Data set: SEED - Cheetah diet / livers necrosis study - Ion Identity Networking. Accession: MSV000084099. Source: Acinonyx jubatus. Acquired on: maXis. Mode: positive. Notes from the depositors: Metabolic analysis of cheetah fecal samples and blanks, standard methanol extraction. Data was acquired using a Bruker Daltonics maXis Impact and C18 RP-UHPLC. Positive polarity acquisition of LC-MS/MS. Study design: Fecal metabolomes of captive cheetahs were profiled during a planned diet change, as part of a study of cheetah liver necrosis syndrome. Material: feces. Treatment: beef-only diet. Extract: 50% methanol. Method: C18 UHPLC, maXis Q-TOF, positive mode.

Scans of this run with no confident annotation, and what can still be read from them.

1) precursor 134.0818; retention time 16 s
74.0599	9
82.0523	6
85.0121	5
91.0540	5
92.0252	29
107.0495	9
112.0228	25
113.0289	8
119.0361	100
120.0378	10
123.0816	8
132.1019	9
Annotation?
Small ions: 74.0599 C3H8NO+.

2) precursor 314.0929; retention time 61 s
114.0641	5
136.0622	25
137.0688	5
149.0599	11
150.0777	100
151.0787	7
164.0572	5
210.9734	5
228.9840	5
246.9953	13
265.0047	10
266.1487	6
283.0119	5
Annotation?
No confident match or formula.

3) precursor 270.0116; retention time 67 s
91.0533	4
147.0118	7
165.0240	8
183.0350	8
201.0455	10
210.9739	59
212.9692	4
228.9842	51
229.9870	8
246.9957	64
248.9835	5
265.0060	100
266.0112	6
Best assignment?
Reads as metal adduct ion.

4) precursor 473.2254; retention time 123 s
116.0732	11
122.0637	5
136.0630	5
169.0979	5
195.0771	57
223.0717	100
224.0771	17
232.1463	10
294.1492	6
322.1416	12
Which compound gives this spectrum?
Candidate ion formulas, none certain: C20H33N4O9+ (score 0.09, explains 87%).

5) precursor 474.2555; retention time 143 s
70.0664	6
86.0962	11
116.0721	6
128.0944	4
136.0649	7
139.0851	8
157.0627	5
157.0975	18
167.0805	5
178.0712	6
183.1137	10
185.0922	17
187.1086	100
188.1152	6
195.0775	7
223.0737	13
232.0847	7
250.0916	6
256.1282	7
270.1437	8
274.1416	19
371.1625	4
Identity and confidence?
Best ion formula, uncertain: C20H36N5O8+. This scan alone may not settle the call.
Peaks: 70.0664 C4H8N+ | 86.0962 C5H12N+ | 116.0721 C5H10NO2+ | 157.0975 C7H13N2O2+ | 178.0712 C6H12NO5+ | 183.1137 C9H15N2O2+ | 185.0922 C8H13N2O3+ | 187.1086 C8H15N2O3+ | 188.1152 C6H14N5O2+ | 195.0775 C9H11N2O3+ | 232.0847 C10H10N5O2+ | 274.1416 C11H20N3O5+

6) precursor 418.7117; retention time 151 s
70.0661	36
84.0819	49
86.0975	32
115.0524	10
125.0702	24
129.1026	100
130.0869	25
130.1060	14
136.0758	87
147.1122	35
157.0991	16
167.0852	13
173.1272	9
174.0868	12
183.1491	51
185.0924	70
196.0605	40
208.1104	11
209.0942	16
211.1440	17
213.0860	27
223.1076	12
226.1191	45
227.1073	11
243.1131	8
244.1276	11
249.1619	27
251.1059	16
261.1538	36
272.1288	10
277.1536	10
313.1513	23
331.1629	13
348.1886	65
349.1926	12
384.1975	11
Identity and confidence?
Small ions: 86.0975 C5H12N+, 84.0819 C5H10N+, 70.0661 C4H8N+. Often a marker: 86.0975 (leucine or isoleucine immonium), 84.0819 (lysine or pipecolate immonium), 70.0661 (proline immonium); isomers are possible.

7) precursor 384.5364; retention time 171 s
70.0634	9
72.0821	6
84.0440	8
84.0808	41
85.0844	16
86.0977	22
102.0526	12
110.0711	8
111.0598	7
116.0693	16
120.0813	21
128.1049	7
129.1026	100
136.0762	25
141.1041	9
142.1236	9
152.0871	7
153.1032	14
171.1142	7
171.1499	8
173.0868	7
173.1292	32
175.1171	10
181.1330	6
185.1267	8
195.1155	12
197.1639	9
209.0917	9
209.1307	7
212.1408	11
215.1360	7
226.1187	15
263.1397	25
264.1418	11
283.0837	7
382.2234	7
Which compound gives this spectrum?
Small ions: 153.1032 C8H13N2O+, 142.1236 C8H16NO+, 120.0813 C8H10N+, 110.0711 C5H8N3+, 86.0977 C5H12N+, 84.0808 C5H10N+, 84.0440 C4H6NO+. Often a marker: 120.0813 (phenylalanine immonium), 86.0977 (leucine or isoleucine immonium), 84.0808 (lysine or pipecolate immonium); isomers are possible.

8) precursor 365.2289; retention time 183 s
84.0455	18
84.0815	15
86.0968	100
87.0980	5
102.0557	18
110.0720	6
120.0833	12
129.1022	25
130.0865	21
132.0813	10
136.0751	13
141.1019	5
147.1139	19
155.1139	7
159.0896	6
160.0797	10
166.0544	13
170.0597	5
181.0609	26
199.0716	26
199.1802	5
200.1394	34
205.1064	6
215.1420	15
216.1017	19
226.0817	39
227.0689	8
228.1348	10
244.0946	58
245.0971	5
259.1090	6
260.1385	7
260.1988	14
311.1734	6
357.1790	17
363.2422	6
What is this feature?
Small ions: 132.0813 C9H10N+, 102.0557 C4H8NO2+, 86.0968 C5H12N+, 84.0815 C5H10N+, 84.0455 C4H6NO+. Often a marker: 86.0968 (leucine or isoleucine immonium), 84.0455 (glutamate or glutamine fragment); isomers are possible.

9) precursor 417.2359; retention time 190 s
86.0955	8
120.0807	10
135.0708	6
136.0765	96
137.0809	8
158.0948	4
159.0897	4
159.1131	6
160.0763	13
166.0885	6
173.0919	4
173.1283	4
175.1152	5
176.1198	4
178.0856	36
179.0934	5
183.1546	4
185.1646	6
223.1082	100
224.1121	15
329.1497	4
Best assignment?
Small ions: 136.0765 C8H10NO+, 120.0807 C8H10N+. Often a marker: 136.0765 (tyrosine immonium); isomers are possible.

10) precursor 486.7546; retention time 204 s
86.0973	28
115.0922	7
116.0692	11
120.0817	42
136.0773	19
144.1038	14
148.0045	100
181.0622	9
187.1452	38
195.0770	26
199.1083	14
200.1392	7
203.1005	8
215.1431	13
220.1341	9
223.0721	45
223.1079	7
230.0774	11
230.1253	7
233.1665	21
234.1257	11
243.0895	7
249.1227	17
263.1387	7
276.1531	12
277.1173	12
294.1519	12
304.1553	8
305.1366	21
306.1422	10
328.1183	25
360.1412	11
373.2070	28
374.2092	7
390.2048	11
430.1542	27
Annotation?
Small ions: 136.0773 C8H10NO+, 120.0817 C8H10N+, 86.0973 C5H12N+. Often a marker: 136.0773 (tyrosine immonium), 120.0817 (phenylalanine immonium), 86.0973 (leucine or isoleucine immonium); isomers are possible.

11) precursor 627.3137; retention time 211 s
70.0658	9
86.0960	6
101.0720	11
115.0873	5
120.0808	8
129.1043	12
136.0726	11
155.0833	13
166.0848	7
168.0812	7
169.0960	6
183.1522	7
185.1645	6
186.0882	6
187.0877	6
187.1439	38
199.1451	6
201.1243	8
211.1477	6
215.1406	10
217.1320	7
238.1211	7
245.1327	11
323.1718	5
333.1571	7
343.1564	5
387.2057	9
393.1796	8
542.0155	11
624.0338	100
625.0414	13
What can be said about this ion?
Small ions: 120.0808 C8H10N+, 115.0873 C5H11N2O+, 101.0720 C4H9N2O+, 86.0960 C5H12N+, 70.0658 C4H8N+.

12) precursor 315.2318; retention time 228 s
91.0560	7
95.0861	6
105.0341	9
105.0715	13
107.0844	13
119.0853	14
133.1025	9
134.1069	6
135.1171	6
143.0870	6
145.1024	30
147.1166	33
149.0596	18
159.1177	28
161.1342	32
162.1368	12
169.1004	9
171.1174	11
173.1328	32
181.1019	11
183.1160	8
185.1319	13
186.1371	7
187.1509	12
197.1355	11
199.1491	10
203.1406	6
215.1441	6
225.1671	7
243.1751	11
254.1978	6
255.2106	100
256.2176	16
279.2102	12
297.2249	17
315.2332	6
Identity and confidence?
Precursor loses 2 H2O to 279.2102, C2H4O2 to 255.2106. Small ions: 173.1328 C13H17+, 171.1174 C13H15+, 159.1177 C12H15+, 145.1024 C11H13+, 143.0870 C11H11+, 135.1171 C10H15+, 133.1025 C10H13+, 119.0853 C9H11+, 95.0861 C7H11+.

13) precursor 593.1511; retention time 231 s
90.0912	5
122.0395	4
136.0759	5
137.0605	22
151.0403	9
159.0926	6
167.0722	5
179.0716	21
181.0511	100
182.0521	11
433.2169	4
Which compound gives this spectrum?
Best ion formula, uncertain: C27H29O15+.
Peaks: 137.0605 C8H9O2+ | 151.0403 C8H7O3+ | 179.0716 C10H11O3+ | 181.0511 C9H9O4+

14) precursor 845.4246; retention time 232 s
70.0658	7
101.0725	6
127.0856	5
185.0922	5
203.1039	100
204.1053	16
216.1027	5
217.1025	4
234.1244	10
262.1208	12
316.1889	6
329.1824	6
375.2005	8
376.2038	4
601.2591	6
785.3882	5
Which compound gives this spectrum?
Best ion formula, uncertain: C46H58N6NaO8+. Another ion of the same compound would help confirm this.
Peaks: 70.0658 C4H8N+ | 127.0856 C4H12N2NaO+ | 185.0922 C8H13N2O3+ | 216.1027 C13H14NO2+ | 234.1244 C12H16N3O2+ | 785.3882 C45H54N4NaO7+ (CH4N2O lost)

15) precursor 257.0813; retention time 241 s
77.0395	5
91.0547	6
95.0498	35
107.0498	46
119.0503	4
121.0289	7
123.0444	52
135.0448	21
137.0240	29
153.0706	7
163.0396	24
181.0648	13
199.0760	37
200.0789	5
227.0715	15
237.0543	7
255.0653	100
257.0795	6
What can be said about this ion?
[M+H]+ of C15H12O4, probably Dihydrodaidzein, O=C1c2ccc(O)cc2OCC1c1ccc(O)cc1. Likely class: Isoflavonoids.
Possible structures for C15H12O4 [M+H]+ (probability): Dihydrodaidzein, O=C1c2ccc(O)cc2OCC1c1ccc(O)cc1 0.78 | isoliquiritigenin, O=C(C=Cc1ccc(O)cc1)c1ccc(O)cc1O 0.04 | 5-hydroxy-3-(4-hydroxyphenyl)-2,3-dihydrochromen-4-one, O=C1c2c(O)cccc2OCC1c1ccc(O)cc1 0.03 | something else 0.15
Peaks: 77.0395 C6H5+ phenyl | 91.0547 C7H7+ benzyl/tropylium | 95.0498 C6H7O+ | 107.0498 C7H7O+ | 119.0503 C8H7O+ | 121.0289 C7H5O2+ | 123.0444 C7H7O2+ | 135.0448 C8H7O2+ | 137.0240 C7H5O3+ | 153.0706 C12H9+ | 163.0396 C9H7O3+ (C6H6O lost) | 181.0648 C13H9O+ (C2H4O3 lost) | 199.0760 C13H11O2+ (C2H2O2 lost) | 227.0715 C14H11O3+ (CH2O lost) | 257.0795 C15H13O4+ precursor

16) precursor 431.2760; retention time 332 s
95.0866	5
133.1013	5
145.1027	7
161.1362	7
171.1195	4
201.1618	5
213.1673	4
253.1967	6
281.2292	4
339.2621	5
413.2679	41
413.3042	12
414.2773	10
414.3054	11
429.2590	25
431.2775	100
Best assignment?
Best ion formula, uncertain: C24H40NaO5+.
Peaks: 95.0866 C7H11+ | 133.1013 C10H13+ | 145.1027 C11H13+ | 281.2292 C21H29+ | 413.2679 C24H38NaO4+ (H2O lost) | 414.2773 C24H39NaO4+• | 431.2775 C24H40NaO5+ precursor
